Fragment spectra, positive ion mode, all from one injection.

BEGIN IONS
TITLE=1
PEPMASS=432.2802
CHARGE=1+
87.0445 5 C4H7O2+
89.0602 100 C4H9O2+ from *CCOCCO
90.0635 5
107.0707 2
131.0703 2
133.0859 68 C6H13O3+ from *CCOCCOCCO
134.0892 5
151.0388 1
175.0960 1
177.1120 20 C8H17O4+ from *CCOCCOCCOCCO
178.1156 2
221.1380 3
239.1484 1
283.1747 2
303.0857 2
327.2009 2
371.2266 2
415.2533 17 C18H39O10+ loss of NH3
416.2567 4
END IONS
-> [M+NH4]+ of C18H38O10, probably Nonaethylene glycol, OCCOCCOCCOCCOCCOCCOCCOCCOCCO. It comes off at 122 s.
Candidates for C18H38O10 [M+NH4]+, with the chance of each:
Nonaethylene glycol, OCCOCCOCCOCCOCCOCCOCCOCCOCCO 88%
other 12%

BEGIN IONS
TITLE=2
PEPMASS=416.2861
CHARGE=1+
81.0703 3
84.0812 2
86.0971 2
87.0445 10 C4H7O2+
89.0602 100 C4H9O2+
90.0635 8
99.0445 3
102.0917 2
103.0393 2
107.0704 1
115.0391 2
123.1169 9 C9H15+
131.0704 3
133.0859 74 C6H13O3+
134.0892 10
145.0498 3
159.0652 5 C7H11O4+
167.0704 1
175.0963 2
176.0918 1
177.1120 22 C8H17O4+
178.1155 4
181.0496 1
202.1073 12 C9H16NO4+
203.1106 2
216.1228 22 C10H18NO4+
217.1261 4
221.1388 3
239.1483 2
266.1010 1
283.1750 4 C12H27O7+
327.2003 3
371.2273 32 C16H35O9+ loss of C2H7N
372.2305 8
373.2321 2
416.2834 7 precursor
END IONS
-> Ion formula probably C18H42NO9+. Class: Organooxygen compounds. It comes off at 124 s.

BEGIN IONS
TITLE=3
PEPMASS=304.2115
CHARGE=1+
81.0705 7 C6H9+
83.0496 6 C5H7O+
95.0496 14 C6H7O+
95.0862 7 C7H11+
99.0445 20 C5H7O2+
101.0600 11 C5H9O2+
107.0856 9 C8H11+
109.0653 10 C7H9O+
109.1013 7 C8H13+
118.0499 9 C4H8NO3+
119.0859 6 C9H11+
121.1012 7 C9H13+
123.0806 9
125.0961 15
135.0819 6
137.0597 29 C8H9O2+
139.0389 32 C7H7O3+
141.0909 7 C8H13O2+
143.1065 16 C8H15O2+
147.0441 7 C9H7O2+
149.0979 14
153.0912 11 C9H13O2+
167.1064 8 C10H15O2+
179.0723 6
181.0494 13
205.1219 6 C13H17O2+ loss of C2H13NO3
207.1377 37 C13H19O2+ loss of C2H11NO3
212.1640 9 C12H22NO2+ loss of C3H8O3
214.1464 6
215.1275 100 C11H19O4+ loss of C4H11NO
216.1310 17
223.1323 14 C13H19O3+ loss of C2H11NO2
225.1484 26 C13H21O3+ loss of C2H9NO2
241.1430 10 C13H21O4+ loss of C2H9NO
243.1586 22 C13H23O4+ loss of C2H7NO
304.2120 37 precursor
END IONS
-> Likely formula C15H30NO5 ([M]+, ion C15H30NO5+). A better scan would help confirm this. It comes off at 125 s.
Candidates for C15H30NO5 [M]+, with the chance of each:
C[N+](C)(CCO)CCOC(=O)CCCCCCCC(=O)O (in silico) 13%
other 87%

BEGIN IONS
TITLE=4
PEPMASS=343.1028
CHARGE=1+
81.0340 7 C5H5O+
81.0706 2
85.0289 5 C4H5O2+
87.0446 8 C4H7O2+
89.0602 15 C4H9O2+
95.0497 4
95.0861 2
97.0289 3
97.0652 2
99.0443 4
107.0860 2
109.0287 4 C6H5O2+
109.0650 3
123.0441 4 C7H7O2+
123.0806 2
127.0389 2
133.0859 11 C6H13O3+
135.0818 2
137.0594 3
140.0467 6
143.0956 2
149.0977 2
153.0911 2
155.0702 7 C8H11O3+
163.0752 3
171.0652 3
177.1127 2
181.0494 100 C9H9O4+
182.0528 13
193.0491 3
199.0629 4
202.1076 3
243.1459 2
299.1189 2
325.0913 6 C15H17O8+ loss of H2O
327.2010 6
END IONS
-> [M+H-H2O]+ of C15H20O10; a weak lead is COc1cc(C(=O)OCC2OC(O)C(O)C(O)C2O)cc(OC)c1O or something close to it. It comes off at 125 s.
Candidates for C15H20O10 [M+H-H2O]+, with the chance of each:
COc1cc(C(=O)OCC2OC(O)C(O)C(O)C2O)cc(OC)c1O 38%
Benzoic acid + 1O, 2MeO, O-Hex, COc1cc(C(=O)OC2OC(CO)C(O)C(O)C2O)cc(OC)c1O 9%
other 53%

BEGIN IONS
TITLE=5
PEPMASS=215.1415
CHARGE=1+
79.0548 5 C6H7+
81.0704 15 C6H9+
83.0861 7 C6H11+
85.0401 20 C3H5N2O+
93.0703 7 C7H9+
95.0495 5 C6H7O+
95.0859 40 C7H11+
97.0652 5 C6H9O+
97.1015 6 C7H13+
99.0444 7 C5H7O2+
101.0601 5 C5H9O2+
107.0859 7 C8H11+
109.0649 9 C7H9O+
109.1014 18 C8H13+
111.0806 8 C7H11O+
114.0914 5 C6H12NO+
119.0857 6 C9H11+ loss of CH8N2O3
123.0807 5
125.0961 5
126.1278 5 C8H16N+ loss of C2H3NO3
127.1118 15 C8H15O+ loss of C2H4N2O2
133.1012 4
137.0960 15 C9H13O+ loss of CH6N2O2
138.0907 4 C8H12NO+ loss of C2H7NO2
139.0754 6 C8H11O2+ loss of C2H8N2O
151.1116 11
154.1225 49 C9H16NO+ loss of CH3NO2
155.1065 86 C9H15O2+ loss of CH4N2O
156.1001 14
156.1112 5
172.1329 11 C9H18NO2+ loss of HNCO
179.1065 15
197.0446 4
197.1157 12
198.1485 7
215.1394 100 precursor
END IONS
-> Ion formula probably C10H19N2O3+. It comes off at 125 s.

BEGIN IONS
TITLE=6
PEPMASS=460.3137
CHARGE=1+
87.0445 8 C4H7O2+
89.0602 100 C4H9O2+
90.0635 7
101.0599 1
107.0705 2
131.0703 3
133.0859 80 C6H13O3+
134.0892 7
145.0856 1
175.0969 2
177.1120 24 C8H17O4+
178.1154 3
195.1225 1
221.1380 4
239.1486 2
265.1438 1
283.1742 2
327.2001 3
371.2276 2
415.2532 21 C18H39O10+ loss of C2H7N
416.2573 6
445.2639 3
447.3450 2
460.3124 8 precursor
END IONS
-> [M+NH4]+ of C20H42O10; best candidate, uncertain: PEG-10EO, CCOCCOCCOCCOCCOCCOCCOCCOCCOCCO. Class: Organooxygen compounds. It comes off at 126 s.
Candidates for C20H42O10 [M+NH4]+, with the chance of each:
PEG-10EO, CCOCCOCCOCCOCCOCCOCCOCCOCCOCCO 55%
other 45%

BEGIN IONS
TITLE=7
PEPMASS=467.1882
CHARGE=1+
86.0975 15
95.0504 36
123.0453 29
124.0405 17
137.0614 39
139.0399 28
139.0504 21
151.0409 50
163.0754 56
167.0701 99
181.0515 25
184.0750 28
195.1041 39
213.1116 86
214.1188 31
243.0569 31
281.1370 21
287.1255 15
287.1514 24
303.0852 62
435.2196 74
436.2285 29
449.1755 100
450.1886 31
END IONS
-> Mass differences fit C6H12O6 to 287.1255. By mass alone: 139.0504 C6H7N2O2+. It comes off at 126 s.

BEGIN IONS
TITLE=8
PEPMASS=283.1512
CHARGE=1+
89.0601 3 C4H9O2+
93.0703 3 C7H9+
95.0495 6 C6H7O+
95.0859 3 C7H11+
97.0651 3 C6H9O+
99.0444 8 C5H7O2+
107.0858 3 C8H11+
109.0650 5 C7H9O+
111.0442 2 C6H7O2+
119.0857 3 C9H11+
123.0805 6
125.0599 3 C7H9O2+
125.0961 2
135.0804 3 C9H11O+
137.0960 2 C9H13O+
145.1013 3 C11H13+
147.0804 2 C10H11O+
149.0961 2 C10H13O+
159.1167 3 C12H15+
161.0959 3 C11H13O+
165.0906 3 C10H13O2+
187.1116 3 C13H15O+ loss of H9NaO4
189.0909 3
193.0856 3
199.1115 3
205.1220 4 C13H17O2+ loss of H7NaO3
207.1009 3
212.1642 5
217.1221 2
225.1098 7 C10H18NaO4+ loss of C3H6O
229.1219 3
247.1322 7
251.0859 3
265.1413 28 C13H22NaO4+ loss of H2O
266.1451 6
283.1511 100 precursor
END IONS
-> Likely formula C13H24O5 ([M+Na]+, ion C13H24NaO5+). A better scan would help confirm this. It comes off at 127 s.

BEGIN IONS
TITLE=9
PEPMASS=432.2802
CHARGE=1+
87.0445 5 C4H7O2+
89.0602 100 C4H9O2+ from *CCOCCO
90.0634 5
107.0706 1
131.0703 2
133.0859 73 C6H13O3+ from *CCOCCOCCO
134.0892 5
175.0963 1
177.1119 21 C8H17O4+ from *CCOCCOCCOCCO
178.1153 2
221.1381 4
239.1485 1
283.1748 2
303.0857 2
327.2012 2
371.2267 2
415.2531 19 C18H39O10+ loss of NH3
416.2567 5
END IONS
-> [M+NH4]+ of C18H38O10, probably Nonaethylene glycol, OCCOCCOCCOCCOCCOCCOCCOCCOCCO. Class: Organooxygen compounds. It comes off at 127 s.
Candidates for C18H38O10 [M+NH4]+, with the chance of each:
Nonaethylene glycol, OCCOCCOCCOCCOCCOCCOCCOCCOCCO 88%
other 12%

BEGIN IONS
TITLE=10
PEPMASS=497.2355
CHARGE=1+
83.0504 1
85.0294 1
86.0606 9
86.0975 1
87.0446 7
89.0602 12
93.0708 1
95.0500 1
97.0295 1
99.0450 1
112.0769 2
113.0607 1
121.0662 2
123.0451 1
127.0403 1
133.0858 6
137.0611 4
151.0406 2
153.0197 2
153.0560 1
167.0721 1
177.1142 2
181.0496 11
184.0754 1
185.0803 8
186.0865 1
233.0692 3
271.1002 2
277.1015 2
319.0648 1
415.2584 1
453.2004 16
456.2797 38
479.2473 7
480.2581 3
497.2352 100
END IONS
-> By mass alone: 133.0858 C6H13O3+, 89.0602 C4H9O2+, 87.0446 C4H7O2+, 86.0606 C4H8NO+. Commonly read as 133.0858 (polyethylene glycol unit), 89.0602 (polyethylene glycol unit), though other structures fit. It comes off at 128 s.

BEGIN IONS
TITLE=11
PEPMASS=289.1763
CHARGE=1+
81.0704 3
85.0401 4
91.0546 4 C7H7+
93.0703 5 C7H9+
95.0496 3
95.0859 5 C7H11+
99.0443 5 C5H7O2+
109.0650 3
109.1014 18 C8H13+
111.0807 4
119.0857 6 C9H11+
123.0442 14 C7H7O2+
123.0805 3
125.0961 3
127.0754 6 C7H11O2+
136.1120 3
137.0960 14 C9H13O+
139.0388 26 C7H7O3+
147.0439 4
149.0959 3
154.1225 100 C9H16NO+
155.1259 13
165.0543 5
168.1018 7 C9H14NO2+
172.1330 10 C9H18NO2+
197.1314 3
199.1323 5 C11H19O3+ loss of C2H6N2O2
209.1532 5
211.1324 5 C12H19O3+ loss of CH6N2O2
228.1594 18 C12H22NO3+ loss of CH3NO2
229.1462 7
237.1116 3
246.1698 32 C12H24NO4+ loss of HNCO
247.1731 6
255.1221 5
271.1647 9 C13H23N2O4+ loss of H2O
END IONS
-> Likely formula C13H24N2O5 ([M+H]+, ion C13H25N2O5+). It comes off at 128 s.

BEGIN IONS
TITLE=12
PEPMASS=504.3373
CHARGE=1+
87.0446 8 C4H7O2+
89.0602 100 C4H9O2+
90.0635 4
99.0444 1
101.0601 5 C5H9O2+
107.0707 2
117.0912 1
131.0491 1
131.0706 4
133.0859 85 C6H13O3+
134.0893 5
145.0859 6 C7H13O3+
151.0966 1
175.0963 2
177.1120 26 C8H17O4+
178.1152 2
181.0493 4
189.1120 3
195.1224 3
221.1379 4
239.1486 3
251.1480 1
283.1752 3
327.2004 1
371.2268 2
415.2522 2
437.2340 5
438.2375 1
447.3471 2
459.2793 20 C20H43O11+ loss of C2H7N
460.2822 6
489.2908 8
504.3371 9 precursor
END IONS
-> [M+NH4]+ of C22H46O11; best candidate, uncertain: CCOCCOCCOCCOCCOCCOCCOCCOCCOCCOCCO. Class: Organooxygen compounds. It comes off at 129 s.
Candidates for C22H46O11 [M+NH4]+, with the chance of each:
CCOCCOCCOCCOCCOCCOCCOCCOCCOCCOCCO 63%
OCCOCCOCCOCCOCCCCOCCOCCOCCOCCOCCO 3%
other 34%

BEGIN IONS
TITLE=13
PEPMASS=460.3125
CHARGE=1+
87.0445 9 C4H7O2+
89.0602 100 C4H9O2+
90.0634 8
99.0443 1
102.0916 1
103.0394 1
107.0708 2
117.0911 1
131.0703 3
133.0859 74 C6H13O3+
134.0892 8
175.0970 2
177.1119 21 C8H17O4+
178.1153 3
221.1380 4
239.1481 2
265.1414 1
283.1748 2
327.2006 3
371.2272 2
415.2531 21 C18H39O10+ loss of C2H7N
416.2565 5
447.3463 2
460.3122 8 precursor
END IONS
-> [M+NH4]+ of C20H42O10; best candidate, uncertain: PEG-10EO, CCOCCOCCOCCOCCOCCOCCOCCOCCOCCO. It comes off at 131 s.
Candidates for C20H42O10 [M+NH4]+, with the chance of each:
PEG-10EO, CCOCCOCCOCCOCCOCCOCCOCCOCCOCCO 55%
other 45%

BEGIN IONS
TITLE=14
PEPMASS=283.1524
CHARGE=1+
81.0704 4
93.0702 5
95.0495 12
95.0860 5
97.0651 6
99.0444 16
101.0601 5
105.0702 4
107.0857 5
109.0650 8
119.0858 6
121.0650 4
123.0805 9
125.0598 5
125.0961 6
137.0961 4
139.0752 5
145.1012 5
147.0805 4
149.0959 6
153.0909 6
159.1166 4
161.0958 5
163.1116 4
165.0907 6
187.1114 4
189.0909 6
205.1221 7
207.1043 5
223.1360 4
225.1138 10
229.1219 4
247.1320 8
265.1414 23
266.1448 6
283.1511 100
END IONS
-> Mass differences fit H2O to 265.1414, 2 H2O to 247.1320, 3 H2O to 229.1219. By mass alone: 163.1116 C11H15O+, 159.1166 C12H15+, 149.0959 C10H13O+, 145.1012 C11H13+, 137.0961 C9H13O+, 125.0598 C7H9O2+, 121.0650 C8H9O+, 119.0858 C9H11+, 109.0650 C7H9O+, 107.0857 C8H11+, 105.0702 C8H9+, 101.0601 C5H9O2+, 99.0444 C5H7O2+, 97.0651 C6H9O+, 95.0860 C7H11+, 95.0495 C6H7O+, 93.0702 C7H9+, 81.0704 C6H9+. It comes off at 133 s.

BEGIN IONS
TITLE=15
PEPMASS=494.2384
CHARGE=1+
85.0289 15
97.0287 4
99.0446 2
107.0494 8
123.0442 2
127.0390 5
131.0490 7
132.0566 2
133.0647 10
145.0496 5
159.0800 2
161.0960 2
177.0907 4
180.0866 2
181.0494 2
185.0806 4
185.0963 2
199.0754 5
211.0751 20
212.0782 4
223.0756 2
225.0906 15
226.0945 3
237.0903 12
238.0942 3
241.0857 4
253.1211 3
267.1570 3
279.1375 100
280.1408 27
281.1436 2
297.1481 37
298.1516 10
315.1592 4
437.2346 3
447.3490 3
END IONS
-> Likely formula C25H32O9 ([M+NH4]+, ion C25H36NO9+). It comes off at 135 s.

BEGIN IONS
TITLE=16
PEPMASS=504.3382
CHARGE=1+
87.0446 8 C4H7O2+
89.0602 100 C4H9O2+
90.0634 6
107.0706 2
117.0913 1
131.0703 3
133.0859 79 C6H13O3+
134.0892 7
175.0965 2
177.1120 25 C8H17O4+
178.1153 3
181.0493 1
221.1381 4 C10H21O5+
239.1491 2
265.1643 1
283.1747 2
327.2003 2
371.2271 2
415.2538 2
447.3467 2
459.2792 19 C20H43O11+ loss of C2H7N
460.2825 5
504.3372 10 precursor
END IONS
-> [M+NH4]+ of C22H46O11; best candidate, uncertain: CCOCCOCCOCCOCCOCCOCCOCCOCCOCCOCCO. It comes off at 135 s.
Candidates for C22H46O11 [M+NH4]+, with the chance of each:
CCOCCOCCOCCOCCOCCOCCOCCOCCOCCOCCO 64%
OCCOCCOCCOCCOCCCCOCCOCCOCCOCCOCCO 3%
other 33%

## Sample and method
Source given for the study: environmental samples
Mass spectrometer: Q-Exactive
Preparation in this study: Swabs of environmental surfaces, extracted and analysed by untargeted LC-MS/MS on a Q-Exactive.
Material: environmental swab
Setting: human habitat
Data set: MS Human Habitat Group 2
MassIVE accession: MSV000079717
